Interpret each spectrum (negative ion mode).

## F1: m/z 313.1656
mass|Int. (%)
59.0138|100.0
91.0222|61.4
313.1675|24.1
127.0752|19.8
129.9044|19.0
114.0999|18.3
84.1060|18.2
Best ion formula, uncertain: C16H25O6-. This scan alone may not settle the call. The spectrum may be mixed. It comes off at 343 s. CE 30.

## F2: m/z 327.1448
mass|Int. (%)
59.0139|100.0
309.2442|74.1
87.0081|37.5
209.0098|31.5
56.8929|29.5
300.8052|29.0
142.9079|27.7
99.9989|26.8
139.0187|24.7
Best ion formula, uncertain: C16H23O7-. This scan alone may not settle the call. The spectrum may be mixed. It comes off at 343 s. CE 30.

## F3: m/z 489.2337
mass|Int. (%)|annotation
87.0092|100.0|C3H3O3-
59.0138|82.8|C2H3O2-
287.0016|52.6|
65.0855|37.3|
Best ion formula, uncertain: C23H37O11-. This scan alone may not settle the call. The spectrum may be mixed. It comes off at 343 s. CE 30.

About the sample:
Organism: Caenorhabditis elegans
Instrument: Thermo Orbitrap ID-X Tribrid
Study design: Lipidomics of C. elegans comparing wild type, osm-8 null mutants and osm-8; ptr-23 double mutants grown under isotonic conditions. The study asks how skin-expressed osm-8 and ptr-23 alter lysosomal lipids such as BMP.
Run details: genotype: wild type; medium: NGM plates with OP50, 51 mM NaCl; method: negative mode lipidomics, C18; time: day 1 adult; material: whole worms (day 1 adults)
Data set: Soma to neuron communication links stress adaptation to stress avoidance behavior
